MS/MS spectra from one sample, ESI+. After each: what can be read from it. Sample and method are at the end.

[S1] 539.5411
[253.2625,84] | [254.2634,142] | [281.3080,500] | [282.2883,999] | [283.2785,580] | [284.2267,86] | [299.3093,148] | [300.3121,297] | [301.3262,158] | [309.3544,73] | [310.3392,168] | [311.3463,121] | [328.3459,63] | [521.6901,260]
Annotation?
Ion formula probably C34H69N2O2+. What was isolated is the M+2 isotope of that ion. RT = 57.5 min

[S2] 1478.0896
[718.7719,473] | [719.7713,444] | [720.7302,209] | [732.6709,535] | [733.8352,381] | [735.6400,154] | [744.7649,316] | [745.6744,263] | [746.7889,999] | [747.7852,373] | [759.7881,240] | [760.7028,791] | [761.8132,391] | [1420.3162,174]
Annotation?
Ion formula probably C82H156N2NaO14P2+. Another ion of the same compound would help confirm this. Some main peaks are unassigned, so the spectrum may be mixed. RT = 57.6 min

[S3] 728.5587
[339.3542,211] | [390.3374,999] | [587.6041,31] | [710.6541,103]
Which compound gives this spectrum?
Tentatively the lipid PE 36:1 (C41H80NO8P, [M+H-H2O]+). RT = 57.8 min.
Fragment ions: 390.3374 C25H44NO2+

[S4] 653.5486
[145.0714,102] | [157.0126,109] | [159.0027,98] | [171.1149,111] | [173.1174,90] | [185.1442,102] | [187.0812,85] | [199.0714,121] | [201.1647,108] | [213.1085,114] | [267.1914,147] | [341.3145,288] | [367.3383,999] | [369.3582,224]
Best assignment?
Ion formula C43H73O4+; adduct and structure open. A better scan would help confirm this. RT = 57.0 min

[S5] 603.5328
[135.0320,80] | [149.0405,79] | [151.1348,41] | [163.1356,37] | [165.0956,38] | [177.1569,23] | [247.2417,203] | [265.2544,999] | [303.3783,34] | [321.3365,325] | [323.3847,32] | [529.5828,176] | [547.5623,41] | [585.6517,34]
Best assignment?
Ion formula probably C39H71O4+. RT = 56.3 min

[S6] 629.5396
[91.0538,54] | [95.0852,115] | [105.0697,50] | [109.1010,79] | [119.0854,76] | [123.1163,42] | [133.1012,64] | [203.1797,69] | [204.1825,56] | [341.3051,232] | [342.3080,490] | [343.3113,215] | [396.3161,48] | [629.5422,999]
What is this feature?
Ion formula probably C41H71O4+. What was isolated is the M+2 isotope of that ion. RT = 56.8 min

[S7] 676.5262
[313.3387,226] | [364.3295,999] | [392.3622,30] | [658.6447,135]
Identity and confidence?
Ion formula probably C37H75NO7P+. A better scan would help confirm this. Some main peaks are unassigned, so the spectrum may be mixed. RT = 57.4 min

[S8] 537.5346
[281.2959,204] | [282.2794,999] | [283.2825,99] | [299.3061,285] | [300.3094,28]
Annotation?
[M+H]+ of C34H68N2O2; a weak lead is N-[2-(hexadecanoylamino)ethyl]hexadecanamide, CCCCCCCCCCCCCCCC(=O)NCCNC(=O)CCCCCCCCCCCCCCC or something close to it. RT = 57.3 min.
Fragment ions: 281.2959 C18H37N2+; 282.2794 C18H36NO+; 299.3061 C18H39N2O+
Candidates for C34H68N2O2 [M+H]+, with the chance of each: N-[2-(hexadecanoylamino)ethyl]hexadecanamide, CCCCCCCCCCCCCCCC(=O)NCCNC(=O)CCCCCCCCCCCCCCC, p=0.68; not listed, p=0.32

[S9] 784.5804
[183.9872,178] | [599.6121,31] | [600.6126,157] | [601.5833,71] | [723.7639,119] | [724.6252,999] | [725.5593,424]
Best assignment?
Ion formula probably C44H83NO8P+. A better scan would help confirm this. Some main peaks are unassigned, so the spectrum may be mixed. RT = 56.1 min

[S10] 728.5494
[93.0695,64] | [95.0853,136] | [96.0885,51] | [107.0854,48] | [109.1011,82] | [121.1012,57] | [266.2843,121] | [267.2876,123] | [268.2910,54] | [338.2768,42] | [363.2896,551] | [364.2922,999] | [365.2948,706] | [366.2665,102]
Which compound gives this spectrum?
Small ions: 121.1012 C9H13+, 109.1011 C8H13+, 95.0853 C7H11+, 93.0695 C7H9+. RT = 56.5 min

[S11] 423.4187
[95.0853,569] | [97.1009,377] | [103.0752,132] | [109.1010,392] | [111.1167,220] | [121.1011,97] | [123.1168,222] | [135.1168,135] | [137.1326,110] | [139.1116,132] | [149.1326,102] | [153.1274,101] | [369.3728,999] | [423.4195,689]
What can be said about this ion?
Tentative formulas, best first: C28H55O2+ (100% of fragment height). If C28H55O2+: peaks explained: 369.3728 C24H49O2+, 153.1274 C10H17O+, 149.1326 C11H17+, 139.1116 C9H15O+, 137.1326 C10H17+, 135.1168 C10H15+, 123.1168 C9H15+, 121.1011 C9H13+, 111.1167 C8H15+, 109.1010 C8H13+, 103.0752 C5H11O2+, 97.1009 C7H13+, 95.0853 C7H11+. RT = 58.0 min

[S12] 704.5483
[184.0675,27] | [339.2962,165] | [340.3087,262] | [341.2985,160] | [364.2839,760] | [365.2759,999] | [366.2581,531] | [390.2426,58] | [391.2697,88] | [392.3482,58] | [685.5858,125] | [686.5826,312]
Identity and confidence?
Ion formula probably C39H77NO7P+. What was isolated is the M+2 isotope of that ion. RT = 57.6 min

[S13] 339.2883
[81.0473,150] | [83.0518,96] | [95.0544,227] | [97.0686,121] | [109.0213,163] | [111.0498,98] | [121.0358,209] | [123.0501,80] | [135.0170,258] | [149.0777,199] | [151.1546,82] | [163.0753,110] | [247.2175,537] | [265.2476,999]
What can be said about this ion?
Ion formula C21H39O3+; adduct and structure open. A better scan would help confirm this. Some main peaks are unassigned, so the spectrum may be mixed. RT = 57.9 min

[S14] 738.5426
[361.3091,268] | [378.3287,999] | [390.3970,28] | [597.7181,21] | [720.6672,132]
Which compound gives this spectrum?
Ion formula C42H77NO7P+; adduct and structure open. Likely class: Glycerophospholipids. A better scan would help confirm this. RT = 56.3 min.
Fragment ions: 361.3091 C24H41O2+

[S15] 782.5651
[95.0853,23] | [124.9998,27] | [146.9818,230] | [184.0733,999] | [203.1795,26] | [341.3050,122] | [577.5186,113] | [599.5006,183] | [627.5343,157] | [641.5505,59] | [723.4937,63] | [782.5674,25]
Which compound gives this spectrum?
Ion formula probably C42H82NNaO8P+. RT = 57.4 min.
Fragment ions: 146.9818 C2H5NaO4P+; 341.3050 C21H41O3+; 599.5006 C37H68NaO4+; 723.4937 C39H73NaO8P+ (C3H9N lost); 782.5674 C42H82NNaO8P+ precursor

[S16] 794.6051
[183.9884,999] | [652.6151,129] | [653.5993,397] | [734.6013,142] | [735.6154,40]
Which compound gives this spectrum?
Ion formula probably C46H85NO7P+. RT = 56.5 min

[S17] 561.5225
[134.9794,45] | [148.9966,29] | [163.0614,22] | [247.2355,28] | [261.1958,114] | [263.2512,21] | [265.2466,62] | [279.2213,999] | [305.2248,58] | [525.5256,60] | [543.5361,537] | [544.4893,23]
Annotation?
Ion formula probably C37H69O3+. A better scan would help confirm this. Some main peaks are unassigned, so the spectrum may be mixed. RT = 57.7 min

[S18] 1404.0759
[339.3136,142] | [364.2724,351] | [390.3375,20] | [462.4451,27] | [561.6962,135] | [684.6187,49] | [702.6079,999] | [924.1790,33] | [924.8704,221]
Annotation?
Ion formula C78H153N2O14P2+; adduct and structure open. Another ion of the same compound would help confirm this. Some main peaks are unassigned, so the spectrum may be mixed. RT = 57.7 min

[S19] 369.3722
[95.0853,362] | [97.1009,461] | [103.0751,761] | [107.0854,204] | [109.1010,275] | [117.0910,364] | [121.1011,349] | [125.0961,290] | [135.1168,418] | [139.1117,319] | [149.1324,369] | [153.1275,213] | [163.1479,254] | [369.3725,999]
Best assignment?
Ion formula probably C24H49O2+. RT = 58.0 min.
Fragment ions: 95.0853 C7H11+; 97.1009 C7H13+; 103.0751 C5H11O2+; 107.0854 C8H11+; 109.1010 C8H13+; 117.0910 C6H13O2+; 121.1011 C9H13+; 125.0961 C8H13O+; 135.1168 C10H15+; 139.1117 C9H15O+; 149.1324 C11H17+; 153.1275 C10H17O+; 163.1479 C12H19+; 369.3725 C24H49O2+ precursor

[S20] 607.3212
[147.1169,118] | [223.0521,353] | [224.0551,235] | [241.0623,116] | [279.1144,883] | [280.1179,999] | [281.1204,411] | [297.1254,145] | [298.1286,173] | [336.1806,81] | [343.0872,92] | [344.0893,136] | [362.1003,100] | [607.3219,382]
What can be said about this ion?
Ion formula probably C33H51O6P2+. What was isolated is the M+2 isotope of that ion. RT = 57.8 min

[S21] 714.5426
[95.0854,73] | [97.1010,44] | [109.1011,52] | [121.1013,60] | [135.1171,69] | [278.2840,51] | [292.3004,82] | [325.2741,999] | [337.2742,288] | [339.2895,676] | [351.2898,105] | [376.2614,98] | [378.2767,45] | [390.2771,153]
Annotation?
C40H77NO7P+; most likely C40H76NO7P as [M+H]+. No structure assigned. RT = 56.9 min.
Fragment ions: 95.0854 C7H11+; 97.1010 C7H13+; 109.1011 C8H13+; 121.1013 C9H13+; 135.1171 C10H15+; 278.2840 C19H36N+; 292.3004 C20H38N+; 325.2741 C20H37O3+; 337.2742 C21H37O3+; 339.2895 C21H39O3+; 351.2898 C22H39O3+; 376.2614 C19H39NO4P+; 378.2767 C19H41NO4P+; 390.2771 C20H41NO4P+

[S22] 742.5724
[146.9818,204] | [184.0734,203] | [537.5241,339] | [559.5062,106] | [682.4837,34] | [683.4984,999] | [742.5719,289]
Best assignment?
Ion formula probably C40H82NNaO7P+. Likely class: Glycerophospholipids. RT = 57.5 min.
Fragment ions: 146.9818 C2H5NaO4P+; 537.5241 C35H69O3+; 683.4984 C37H73NaO7P+ (C3H9N lost); 742.5719 C40H82NNaO7P+ precursor

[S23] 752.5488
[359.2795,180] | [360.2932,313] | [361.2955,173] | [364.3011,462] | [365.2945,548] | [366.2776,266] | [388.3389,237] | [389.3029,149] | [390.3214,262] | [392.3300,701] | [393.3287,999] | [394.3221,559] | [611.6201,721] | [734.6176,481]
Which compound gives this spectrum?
Ion formula probably C43H77NO7P+. What was isolated is the M+2 isotope of that ion. RT = 56.6 min

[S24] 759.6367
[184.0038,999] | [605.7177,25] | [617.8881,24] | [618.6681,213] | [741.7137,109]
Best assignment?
Ion formula probably C43H88N2O6P+. RT = 58.0 min

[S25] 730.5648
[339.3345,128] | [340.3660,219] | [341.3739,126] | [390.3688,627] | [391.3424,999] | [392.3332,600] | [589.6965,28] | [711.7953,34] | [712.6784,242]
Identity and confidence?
Ion formula probably C41H79NO7P+. What was isolated is the M+2 isotope of that ion. RT = 58.0 min

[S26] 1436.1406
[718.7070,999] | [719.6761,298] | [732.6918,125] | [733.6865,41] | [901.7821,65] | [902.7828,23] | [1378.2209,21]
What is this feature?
Ion formula probably C80H161N2O14P2+. Another ion of the same compound would help confirm this. Some main peaks are unassigned, so the spectrum may be mixed. RT = 57.2 min

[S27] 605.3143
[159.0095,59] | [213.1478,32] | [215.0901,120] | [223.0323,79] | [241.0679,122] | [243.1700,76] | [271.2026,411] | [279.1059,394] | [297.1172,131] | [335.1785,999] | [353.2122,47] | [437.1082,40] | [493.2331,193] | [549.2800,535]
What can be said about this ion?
[M+H]+ of C33H50O6P2, probably Bis (2,4-di-tert-butylphenyl) pentaerythritol diphosphite, CC(C)(C)c1ccc(OP2OCC3(CO2)COP(Oc2ccc(C(C)(C)C)cc2C(C)(C)C)OC3)c(C(C)(C)C)c1. A better scan would help confirm this. RT = 57.7 min.
Fragment ions: 335.1785 C19H28O3P+; 353.2122 C23H29O3+
Candidates for C33H50O6P2 [M+H]+, with the chance of each: Bis (2,4-di-tert-butylphenyl) pentaerythritol diphosphite, CC(C)(C)c1ccc(OP2OCC3(CO2)COP(Oc2ccc(C(C)(C)C)cc2C(C)(C)C)OC3)c(C(C)(C)C)c1, p=0.73; not listed, p=0.27

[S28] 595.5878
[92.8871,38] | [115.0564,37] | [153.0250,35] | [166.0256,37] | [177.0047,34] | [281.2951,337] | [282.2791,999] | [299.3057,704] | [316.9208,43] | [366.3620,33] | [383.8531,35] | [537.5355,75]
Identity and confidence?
Tentative formulas, best first: C36H75N4O2+ (68% of fragment height). RT = 57.3 min

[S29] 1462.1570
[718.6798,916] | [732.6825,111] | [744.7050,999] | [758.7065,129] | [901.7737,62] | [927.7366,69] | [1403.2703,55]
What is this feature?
Ion formula probably C80H164N2NaO14P2+. Another ion of the same compound would help confirm this. Some main peaks are unassigned, so the spectrum may be mixed. RT = 57.2 min

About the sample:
Organism or sample type: Homo sapiens
MS platform: LTQ Orbitrap Velos
Treatment: MERS-CoV delta35 mutant infection
Material: Calu-3 2B4 cells
Method: lipidomics, positive mode
Time: 12 hours
Data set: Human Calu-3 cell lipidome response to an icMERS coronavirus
